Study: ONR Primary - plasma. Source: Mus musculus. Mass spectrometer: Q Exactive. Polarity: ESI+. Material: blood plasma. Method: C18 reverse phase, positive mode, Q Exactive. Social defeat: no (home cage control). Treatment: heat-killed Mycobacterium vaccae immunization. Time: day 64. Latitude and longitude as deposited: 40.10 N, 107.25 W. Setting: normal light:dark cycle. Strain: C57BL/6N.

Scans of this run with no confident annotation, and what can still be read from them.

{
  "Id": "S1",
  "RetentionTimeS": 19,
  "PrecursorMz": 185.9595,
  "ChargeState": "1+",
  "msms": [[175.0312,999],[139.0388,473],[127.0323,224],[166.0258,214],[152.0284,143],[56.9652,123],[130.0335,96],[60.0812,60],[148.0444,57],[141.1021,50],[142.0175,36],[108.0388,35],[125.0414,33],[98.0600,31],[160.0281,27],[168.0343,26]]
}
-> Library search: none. Formula: undetermined.

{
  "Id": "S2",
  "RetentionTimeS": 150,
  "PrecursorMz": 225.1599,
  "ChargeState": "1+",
  "msms": [[225.1594,999,"C12H21N2O2+ precursor"],[84.0809,579,"C5H10N+"],[180.1384,410,"C11H18NO+ (loss of CH3NO)"],[96.0809,359,"C6H10N+"],[130.0868,132,"C6H12NO2+ (loss of C6H9N)"],[162.1276,96,"C11H16N+ (loss of CH5NO2)"],[192.8599,63],[68.8853,50]]
}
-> [M+H]+ of C12H20N2O2; best candidate, uncertain: 2-amino-6-(2,5-dimethylpyrrol-1-yl)hexanoic acid, Cc1ccc(C)n1CCCCC(N)C(=O)O. Class: Carboxylic acids and derivatives. (p = 0.70).
Possible structures for C12H20N2O2 [M+H]+ (probability): 2-amino-6-(2,5-dimethylpyrrol-1-yl)hexanoic acid, Cc1ccc(C)n1CCCCC(N)C(=O)O: 0.70; not listed: 0.30

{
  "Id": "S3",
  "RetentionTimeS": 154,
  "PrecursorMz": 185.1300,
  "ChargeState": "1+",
  "msms": [[185.1284,999,"C9H17N2O2+ precursor"],[142.1226,308,"C8H16NO+ (loss of HNCO)"],[84.9598,113],[72.0445,109,"C3H6NO+"],[82.0652,107,"C5H8N+"],[107.0856,44,"C8H11+ (loss of CH6N2O2)"],[71.0857,40,"C5H11+"],[79.0542,32,"C6H7+"],[181.9387,29],[124.1122,29,"C8H14N+ (loss of CH3NO2)"],[77.0635,26]]
}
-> C9H17N2O2+; most likely C9H16N2O2 as [M+H]+. No structure assigned. (p = 0.87).
Possible structures for C9H16N2O2 [M+H]+ (probability): Apronal, C=CCC(C(=O)NC(N)=O)C(C)C: 0.23; not listed: 0.77

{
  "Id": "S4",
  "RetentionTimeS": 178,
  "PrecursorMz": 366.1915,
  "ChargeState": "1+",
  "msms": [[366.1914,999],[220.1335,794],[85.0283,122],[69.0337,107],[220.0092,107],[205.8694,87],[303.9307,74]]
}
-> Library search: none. Candidate ion formulas, none certain: C19H28NO6+ 0.38. Neutral losses: C6H10O4 to 220.1335. Small ions: 85.0283 C4H5O2+, 69.0337 C4H5O+.

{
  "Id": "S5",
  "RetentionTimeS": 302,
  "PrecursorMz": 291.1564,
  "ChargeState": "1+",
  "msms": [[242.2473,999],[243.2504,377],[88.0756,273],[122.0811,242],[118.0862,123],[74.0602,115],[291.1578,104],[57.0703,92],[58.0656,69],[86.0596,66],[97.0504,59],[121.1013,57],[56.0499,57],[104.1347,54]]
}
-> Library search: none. Formula: undetermined. Small ions: 122.0811 C4H12NO3+, 121.1013 C9H13+, 118.0862 C5H12NO2+, 97.0504 C3H5N4+, 88.0756 C4H10NO+, 86.0596 C4H8NO+, 74.0602 C3H8NO+, 58.0656 C3H8N+, 57.0703 C4H9+, 56.0499 C3H6N+.

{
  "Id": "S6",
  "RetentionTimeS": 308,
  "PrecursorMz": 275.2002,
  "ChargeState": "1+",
  "msms": [[275.1985,999,"C18H27O2+ precursor"],[119.0853,455,"C9H11+"],[56.0589,204],[64.0447,165]]
}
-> Best ion formula, uncertain: C18H27O2+. (p = 0.88)

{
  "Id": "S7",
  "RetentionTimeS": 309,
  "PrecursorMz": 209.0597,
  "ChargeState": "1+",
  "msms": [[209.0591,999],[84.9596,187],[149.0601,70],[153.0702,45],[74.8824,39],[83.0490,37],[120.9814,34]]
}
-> Best ion formula, uncertain: C14H9O2+.

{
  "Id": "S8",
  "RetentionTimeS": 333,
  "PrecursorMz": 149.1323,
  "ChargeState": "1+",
  "msms": [[149.1323,999,"C11H17+ precursor"],[121.0281,980],[107.0852,759,"C8H11+ (loss of C3H6)"],[121.1008,582,"C9H13+ (loss of C2H4)"],[93.0698,405,"C7H9+ (loss of C4H8)"],[133.1010,155,"C10H13+ (loss of CH4)"],[107.0488,139],[81.0700,133,"C6H9+ (loss of C5H8)"],[134.1087,114,"C10H14+•"],[116.9719,94],[107.9499,77],[84.1059,74],[54.9764,69]]
}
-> Composition C11H17+; not identified further. (p = 0.99).
Possible structures for C11H18O [M+H-H2O]+ (probability): 2-(4-methylcyclohex-3-en-1-yl)but-3-en-2-ol, C=CC(C)(O)C1CC=C(C)CC1: 0.16; 3-[(1S)-4-methylcyclohex-3-en-1-yl]but-2-en-1-ol, CC1=CCC(C(C)=CCO)CC1: 0.07; C=CC(C)=CCCC(C)(O)C=C (in silico): 0.07; 2,4-Undecadienal, CCCCCCC=CC=CC=O: 0.06; not listed: 0.64

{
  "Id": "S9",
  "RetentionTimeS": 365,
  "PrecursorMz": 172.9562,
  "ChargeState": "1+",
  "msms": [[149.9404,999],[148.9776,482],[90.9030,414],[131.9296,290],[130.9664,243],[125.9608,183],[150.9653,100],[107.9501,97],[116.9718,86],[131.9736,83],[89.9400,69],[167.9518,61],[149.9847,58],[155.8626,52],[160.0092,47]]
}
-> Reads as inorganic or metal-containing ion. (p = 0.80)

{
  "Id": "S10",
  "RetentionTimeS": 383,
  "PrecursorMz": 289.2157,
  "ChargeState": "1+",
  "msms": [[289.2151,999,"C19H29O2+ precursor"],[90.9765,419],[167.1423,216,"C11H19O+"],[69.0338,120,"C4H5O+"],[135.0804,113,"C9H11O+"],[109.1010,98,"C8H13+"],[137.0968,76,"C9H13O+"],[271.2050,59,"C19H27O+ (loss of H2O)"],[121.0652,58,"C8H9O+"],[107.0853,51,"C8H11+"],[283.3237,48],[93.0697,46,"C7H9+"],[67.0545,45,"C5H7+"]]
}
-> Composition C19H29O2+; not identified further. (p = 0.92).
Possible structures for C19H28O2 [M+H]+ (probability): boldenone-m, CC12C=CC(=O)CC1CCC1C2CCC2(C)C(O)CCC12: 0.34; CC1=CC(=O)CC2(C)C1CCC1CC3CC12CCC3(C)O: 0.03; not listed: 0.63

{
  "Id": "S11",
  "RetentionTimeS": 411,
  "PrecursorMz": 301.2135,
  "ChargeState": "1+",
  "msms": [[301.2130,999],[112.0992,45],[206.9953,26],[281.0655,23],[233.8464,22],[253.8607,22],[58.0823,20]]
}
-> Composition C18H30NaO2+; not identified further. Another ion of the same compound would help confirm this.

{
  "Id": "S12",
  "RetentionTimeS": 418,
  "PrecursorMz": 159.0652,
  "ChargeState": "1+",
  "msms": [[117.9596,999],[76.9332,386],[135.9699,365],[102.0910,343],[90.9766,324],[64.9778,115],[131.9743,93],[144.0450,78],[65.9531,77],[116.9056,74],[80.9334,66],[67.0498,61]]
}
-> Reads as inorganic or metal-containing ion. (p = 0.80)

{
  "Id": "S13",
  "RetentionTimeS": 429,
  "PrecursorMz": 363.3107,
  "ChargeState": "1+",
  "msms": [[89.0597,999],[57.0703,328,"C4H9+"],[133.0859,280],[71.0857,157,"C5H11+"],[85.1010,99,"C6H13+"],[131.0644,78],[90.9974,62],[90.0627,59]]
}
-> Likely 3,6,9,12-Tetraoxatetracosan-1-ol, CCCCCCCCCCCCOCCOCCOCCOCCO or a close isomer (C20H42O5, [M+H]+). (p = 0.79).
Possible structures for C20H42O5 [M+H]+ (probability): 3,6,9,12-Tetraoxatetracosan-1-ol, CCCCCCCCCCCCOCCOCCOCCOCCO: 0.79; not listed: 0.21

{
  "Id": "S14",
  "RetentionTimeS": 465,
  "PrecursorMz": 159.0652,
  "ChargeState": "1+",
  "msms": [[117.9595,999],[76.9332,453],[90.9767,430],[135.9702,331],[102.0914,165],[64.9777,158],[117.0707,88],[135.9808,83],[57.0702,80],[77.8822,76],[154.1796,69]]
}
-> Reads as inorganic or metal-containing ion. (p = 0.80)

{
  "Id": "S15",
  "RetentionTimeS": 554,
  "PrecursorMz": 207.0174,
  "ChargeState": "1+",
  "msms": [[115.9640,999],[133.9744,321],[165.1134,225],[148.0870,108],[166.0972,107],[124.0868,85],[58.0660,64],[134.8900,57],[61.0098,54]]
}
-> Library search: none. Formula: undetermined.
